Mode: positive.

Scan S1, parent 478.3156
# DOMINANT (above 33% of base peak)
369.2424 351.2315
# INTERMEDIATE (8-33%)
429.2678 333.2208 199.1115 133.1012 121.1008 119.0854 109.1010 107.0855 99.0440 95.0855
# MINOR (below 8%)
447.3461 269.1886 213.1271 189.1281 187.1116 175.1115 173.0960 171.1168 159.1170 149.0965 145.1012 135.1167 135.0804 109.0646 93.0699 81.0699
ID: By mass alone: 171.1168 C13H15+, 159.1170 C12H15+, 135.1167 C10H15+, 135.0804 C9H11O+, 121.1008 C9H13+, 119.0854 C9H11+, 109.1010 C8H13+, 109.0646 C7H9O+, 107.0855 C8H11+, 99.0440 C5H7O2+, 95.0855 C7H11+, 93.0699 C7H9+, 81.0699 C6H9+. Formula: undetermined. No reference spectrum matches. tR 10.7 min.

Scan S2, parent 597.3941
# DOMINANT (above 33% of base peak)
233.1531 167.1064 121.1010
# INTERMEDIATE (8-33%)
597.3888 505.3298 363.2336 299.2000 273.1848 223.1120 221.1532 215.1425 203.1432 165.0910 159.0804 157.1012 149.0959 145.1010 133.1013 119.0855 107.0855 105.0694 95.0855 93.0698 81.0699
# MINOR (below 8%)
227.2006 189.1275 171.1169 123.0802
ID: By mass alone: 171.1169 C13H15+, 165.0910 C10H13O2+, 157.1012 C12H13+, 149.0959 C10H13O+, 123.0802 C8H11O+, 121.1010 C9H13+, 119.0855 C9H11+, 107.0855 C8H11+, 105.0694 C8H9+, 95.0855 C7H11+, 93.0698 C7H9+, 81.0699 C6H9+. Formula: undetermined. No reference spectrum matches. tR 10.6 min.

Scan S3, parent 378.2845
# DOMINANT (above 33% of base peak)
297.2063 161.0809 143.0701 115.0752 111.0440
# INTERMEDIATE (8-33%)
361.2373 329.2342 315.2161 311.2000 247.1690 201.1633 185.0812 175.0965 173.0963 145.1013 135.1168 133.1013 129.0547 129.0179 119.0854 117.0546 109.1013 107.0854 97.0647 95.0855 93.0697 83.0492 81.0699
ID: By mass alone: 161.0809 C7H13O4+, 143.0701 C7H11O3+, 135.1168 C10H15+, 129.0547 C6H9O3+, 129.0179 C5H5O4+, 119.0854 C9H11+, 117.0546 C5H9O3+, 115.0752 C6H11O2+, 111.0440 C6H7O2+, 109.1013 C8H13+, 107.0854 C8H11+, 97.0647 C6H9O+, 95.0855 C7H11+, 93.0697 C7H9+, 83.0492 C5H7O+, 81.0699 C6H9+. Formula: undetermined. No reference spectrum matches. tR 10.6 min.

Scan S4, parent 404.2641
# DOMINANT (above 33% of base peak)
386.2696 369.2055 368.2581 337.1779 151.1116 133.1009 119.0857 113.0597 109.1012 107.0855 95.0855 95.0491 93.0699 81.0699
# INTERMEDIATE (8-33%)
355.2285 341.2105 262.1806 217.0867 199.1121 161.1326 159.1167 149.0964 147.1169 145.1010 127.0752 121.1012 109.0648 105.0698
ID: By mass alone: 161.1326 C12H17+, 159.1167 C12H15+, 151.1116 C10H15O+, 149.0964 C10H13O+, 147.1169 C11H15+, 127.0752 C7H11O2+, 121.1012 C9H13+, 119.0857 C9H11+, 113.0597 C6H9O2+, 109.1012 C8H13+, 109.0648 C7H9O+, 107.0855 C8H11+, 105.0698 C8H9+, 95.0855 C7H11+, 95.0491 C6H7O+, 93.0699 C7H9+, 81.0699 C6H9+. Formula: undetermined. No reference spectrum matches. tR 10.6 min.

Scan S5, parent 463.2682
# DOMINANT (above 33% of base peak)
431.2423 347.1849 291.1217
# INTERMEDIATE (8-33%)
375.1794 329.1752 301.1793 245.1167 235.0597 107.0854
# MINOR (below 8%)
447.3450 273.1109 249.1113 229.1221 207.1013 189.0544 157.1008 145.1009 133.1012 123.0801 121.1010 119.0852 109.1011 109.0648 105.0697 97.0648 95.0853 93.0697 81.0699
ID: By mass alone: 157.1008 C12H13+, 123.0801 C8H11O+, 121.1010 C9H13+, 119.0852 C9H11+, 109.1011 C8H13+, 109.0648 C7H9O+, 107.0854 C8H11+, 105.0697 C8H9+, 97.0648 C6H9O+, 95.0853 C7H11+, 93.0697 C7H9+, 81.0699 C6H9+. Formula: undetermined. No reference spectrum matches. tR 10.3 min.

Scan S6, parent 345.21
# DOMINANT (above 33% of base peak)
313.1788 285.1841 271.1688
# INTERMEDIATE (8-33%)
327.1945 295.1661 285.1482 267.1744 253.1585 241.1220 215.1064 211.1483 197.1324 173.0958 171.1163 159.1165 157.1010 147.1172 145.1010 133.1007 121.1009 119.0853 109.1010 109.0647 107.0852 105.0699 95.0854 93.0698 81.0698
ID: By mass alone: 171.1163 C13H15+, 159.1165 C12H15+, 157.1010 C12H13+, 147.1172 C11H15+, 121.1009 C9H13+, 119.0853 C9H11+, 109.1010 C8H13+, 109.0647 C7H9O+, 107.0852 C8H11+, 105.0699 C8H9+, 95.0854 C7H11+, 93.0698 C7H9+, 81.0698 C6H9+. Formula: undetermined. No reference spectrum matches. tR 10.3 min.

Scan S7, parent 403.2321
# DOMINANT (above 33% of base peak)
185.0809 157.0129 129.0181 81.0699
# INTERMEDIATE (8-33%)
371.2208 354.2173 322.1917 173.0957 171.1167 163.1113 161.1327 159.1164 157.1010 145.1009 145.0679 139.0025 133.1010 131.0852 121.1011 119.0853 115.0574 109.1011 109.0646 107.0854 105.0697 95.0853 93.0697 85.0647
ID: By mass alone: 171.1167 C13H15+, 163.1113 C11H15O+, 161.1327 C12H17+, 159.1164 C12H15+, 157.1010 C12H13+, 157.0129 C6H5O5+, 131.0852 C10H11+, 129.0181 C5H5O4+, 121.1011 C9H13+, 119.0853 C9H11+, 109.1011 C8H13+, 109.0646 C7H9O+, 107.0854 C8H11+, 105.0697 C8H9+, 95.0853 C7H11+, 93.0697 C7H9+, 85.0647 C5H9O+, 81.0699 C6H9+. Formula: undetermined. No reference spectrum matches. tR 10.8 min.

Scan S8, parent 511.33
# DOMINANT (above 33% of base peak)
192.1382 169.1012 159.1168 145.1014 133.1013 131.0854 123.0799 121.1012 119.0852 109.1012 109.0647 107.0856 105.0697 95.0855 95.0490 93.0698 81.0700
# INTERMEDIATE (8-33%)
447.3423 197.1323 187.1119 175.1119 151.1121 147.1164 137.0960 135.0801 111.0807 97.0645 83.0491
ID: By mass alone: 169.1012 C13H13+, 159.1168 C12H15+, 151.1121 C10H15O+, 147.1164 C11H15+, 137.0960 C9H13O+, 135.0801 C9H11O+, 131.0854 C10H11+, 123.0799 C8H11O+, 121.1012 C9H13+, 119.0852 C9H11+, 111.0807 C7H11O+, 109.1012 C8H13+, 109.0647 C7H9O+, 107.0856 C8H11+, 105.0697 C8H9+, 97.0645 C6H9O+, 95.0855 C7H11+, 95.0490 C6H7O+, 93.0698 C7H9+, 83.0491 C5H7O+, 81.0700 C6H9+. Formula: undetermined. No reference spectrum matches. tR 10.6 min.

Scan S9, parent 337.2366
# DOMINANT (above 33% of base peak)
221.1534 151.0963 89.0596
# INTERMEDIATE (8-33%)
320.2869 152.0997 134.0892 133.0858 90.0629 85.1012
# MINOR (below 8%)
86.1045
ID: By mass alone: 151.0963 C6H15O4+, 89.0596 C4H9O2+, 85.1012 C6H13+. Commonly read as 89.0596 (polyethylene glycol unit), though other structures fit. Formula: undetermined. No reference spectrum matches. tR 10.9 min.

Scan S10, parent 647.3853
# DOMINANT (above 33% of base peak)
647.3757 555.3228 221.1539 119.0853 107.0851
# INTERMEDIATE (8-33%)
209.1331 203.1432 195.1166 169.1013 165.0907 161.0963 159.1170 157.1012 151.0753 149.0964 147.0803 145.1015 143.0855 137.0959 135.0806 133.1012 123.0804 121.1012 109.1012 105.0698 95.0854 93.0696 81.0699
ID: By mass alone: 169.1013 C13H13+, 159.1170 C12H15+, 157.1012 C12H13+, 151.0753 C9H11O2+, 149.0964 C10H13O+, 143.0855 C11H11+, 137.0959 C9H13O+, 135.0806 C9H11O+, 123.0804 C8H11O+, 121.1012 C9H13+, 119.0853 C9H11+, 109.1012 C8H13+, 107.0851 C8H11+, 105.0698 C8H9+, 95.0854 C7H11+, 93.0696 C7H9+, 81.0699 C6H9+. Formula: undetermined. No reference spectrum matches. tR 10.5 min.

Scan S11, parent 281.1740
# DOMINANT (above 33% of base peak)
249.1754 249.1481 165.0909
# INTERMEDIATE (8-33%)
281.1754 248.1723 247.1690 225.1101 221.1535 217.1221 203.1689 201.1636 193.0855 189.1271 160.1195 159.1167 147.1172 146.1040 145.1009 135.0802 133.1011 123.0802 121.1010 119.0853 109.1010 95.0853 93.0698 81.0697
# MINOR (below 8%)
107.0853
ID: By mass alone: 159.1167 C12H15+, 147.1172 C11H15+, 135.0802 C9H11O+, 123.0802 C8H11O+, 121.1010 C9H13+, 119.0853 C9H11+, 109.1010 C8H13+, 107.0853 C8H11+, 95.0853 C7H11+, 93.0698 C7H9+, 81.0697 C6H9+. Formula: undetermined. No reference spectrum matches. tR 10.3 min.

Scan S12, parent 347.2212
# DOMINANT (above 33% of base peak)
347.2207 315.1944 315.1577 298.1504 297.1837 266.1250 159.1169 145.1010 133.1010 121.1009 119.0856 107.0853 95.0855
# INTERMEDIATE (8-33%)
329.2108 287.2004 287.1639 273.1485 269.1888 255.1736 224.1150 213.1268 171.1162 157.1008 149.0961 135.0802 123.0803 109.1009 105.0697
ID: By mass alone: 171.1162 C13H15+, 159.1169 C12H15+, 157.1008 C12H13+, 149.0961 C10H13O+, 135.0802 C9H11O+, 123.0803 C8H11O+, 121.1009 C9H13+, 119.0856 C9H11+, 109.1009 C8H13+, 107.0853 C8H11+, 105.0697 C8H9+, 95.0855 C7H11+. Formula: undetermined. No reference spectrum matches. tR 10.3 min.

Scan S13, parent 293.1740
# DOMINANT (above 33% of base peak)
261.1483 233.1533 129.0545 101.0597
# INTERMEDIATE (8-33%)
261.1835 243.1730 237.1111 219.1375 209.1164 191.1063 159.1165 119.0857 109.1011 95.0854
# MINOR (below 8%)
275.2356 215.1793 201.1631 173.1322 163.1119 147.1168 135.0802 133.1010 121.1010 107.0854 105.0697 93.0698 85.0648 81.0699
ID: By mass alone: 173.1322 C13H17+, 163.1119 C11H15O+, 159.1165 C12H15+, 147.1168 C11H15+, 135.0802 C9H11O+, 129.0545 C6H9O3+, 121.1010 C9H13+, 119.0857 C9H11+, 109.1011 C8H13+, 107.0854 C8H11+, 105.0697 C8H9+, 101.0597 C5H9O2+, 95.0854 C7H11+, 93.0698 C7H9+, 85.0648 C5H9O+, 81.0699 C6H9+. Formula: undetermined. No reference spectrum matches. tR 10.6 min.

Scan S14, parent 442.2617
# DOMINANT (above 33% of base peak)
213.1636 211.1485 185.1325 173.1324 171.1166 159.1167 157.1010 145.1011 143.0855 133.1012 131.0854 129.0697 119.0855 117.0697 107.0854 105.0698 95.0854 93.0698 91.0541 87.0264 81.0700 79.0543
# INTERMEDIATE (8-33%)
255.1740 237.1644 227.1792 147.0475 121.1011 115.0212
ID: By mass alone: 173.1324 C13H17+, 171.1166 C13H15+, 159.1167 C12H15+, 157.1010 C12H13+, 143.0855 C11H11+, 131.0854 C10H11+, 129.0697 C10H9+, 121.1011 C9H13+, 119.0855 C9H11+, 117.0697 C9H9+, 107.0854 C8H11+, 105.0698 C8H9+, 95.0854 C7H11+, 93.0698 C7H9+, 91.0541 C7H7+, 81.0700 C6H9+, 79.0543 C6H7+. Commonly read as 91.0541 (benzyl or tropylium), though other structures fit. Formula: undetermined. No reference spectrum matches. tR 10.8 min.

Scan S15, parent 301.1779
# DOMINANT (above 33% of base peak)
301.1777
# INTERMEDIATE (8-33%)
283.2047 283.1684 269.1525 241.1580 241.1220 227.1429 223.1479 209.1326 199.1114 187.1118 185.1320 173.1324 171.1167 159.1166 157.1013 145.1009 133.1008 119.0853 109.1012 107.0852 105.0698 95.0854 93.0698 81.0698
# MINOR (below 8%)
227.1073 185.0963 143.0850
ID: By mass alone: 173.1324 C13H17+, 171.1167 C13H15+, 159.1166 C12H15+, 143.0850 C11H11+, 119.0853 C9H11+, 109.1012 C8H13+, 107.0852 C8H11+, 105.0698 C8H9+, 95.0854 C7H11+, 93.0698 C7H9+, 81.0698 C6H9+. Formula: undetermined. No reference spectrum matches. tR 10.3 min.
